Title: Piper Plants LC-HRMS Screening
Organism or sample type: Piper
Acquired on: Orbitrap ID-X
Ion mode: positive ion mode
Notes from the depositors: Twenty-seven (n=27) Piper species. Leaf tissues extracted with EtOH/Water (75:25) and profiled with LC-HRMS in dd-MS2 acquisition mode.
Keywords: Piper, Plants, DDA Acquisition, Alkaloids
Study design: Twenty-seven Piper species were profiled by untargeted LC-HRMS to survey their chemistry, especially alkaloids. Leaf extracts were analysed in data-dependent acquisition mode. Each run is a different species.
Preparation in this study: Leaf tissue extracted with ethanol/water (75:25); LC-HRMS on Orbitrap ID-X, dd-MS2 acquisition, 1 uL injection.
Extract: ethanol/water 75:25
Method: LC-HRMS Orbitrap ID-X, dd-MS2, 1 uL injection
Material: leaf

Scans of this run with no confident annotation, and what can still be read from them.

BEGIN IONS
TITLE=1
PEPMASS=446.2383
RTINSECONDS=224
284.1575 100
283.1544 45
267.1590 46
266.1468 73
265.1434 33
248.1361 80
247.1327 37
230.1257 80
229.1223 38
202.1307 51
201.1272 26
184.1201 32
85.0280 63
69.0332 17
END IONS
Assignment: By mass alone: 85.0280 C4H5O2+, 69.0332 C4H5O+.

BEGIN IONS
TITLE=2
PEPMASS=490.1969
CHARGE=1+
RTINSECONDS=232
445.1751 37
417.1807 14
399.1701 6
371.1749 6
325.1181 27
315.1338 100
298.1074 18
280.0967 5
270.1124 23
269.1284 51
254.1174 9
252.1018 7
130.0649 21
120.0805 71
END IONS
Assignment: Ion C27H28N3O6+, likely [M+H]+ of C27H27N3O6; structure open.
Annotated peaks: 120.0805 C8H10N+; 130.0649 C9H8N+; 252.1018 C16H14NO2+; 254.1174 C16H16NO2+; 269.1284 C16H17N2O2+; 270.1124 C16H16NO3+; 280.0967 C17H14NO3+; 298.1074 C17H16NO4+; 315.1338 C17H19N2O4+; 325.1181 C18H17N2O4+; 371.1749 C24H23N2O2+; 399.1701 C25H23N2O3+ (C2H5NO3 lost); 417.1807 C25H25N2O4+ (C2H3NO2 lost); 445.1751 C26H25N2O5+ (CH3NO lost)

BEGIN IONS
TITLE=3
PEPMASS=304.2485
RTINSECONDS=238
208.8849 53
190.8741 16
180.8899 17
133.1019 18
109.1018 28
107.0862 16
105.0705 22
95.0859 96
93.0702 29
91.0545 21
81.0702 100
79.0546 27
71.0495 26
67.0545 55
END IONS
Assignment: Ion formula probably C16H34NO4+.
Annotated peaks: 67.0545 C5H7+; 71.0495 C4H7O+; 79.0546 C6H7+; 81.0702 C6H9+; 91.0545 C7H7+; 93.0702 C7H9+; 95.0859 C7H11+; 105.0705 C8H9+; 107.0862 C8H11+; 109.1018 C8H13+; 133.1019 C10H13+
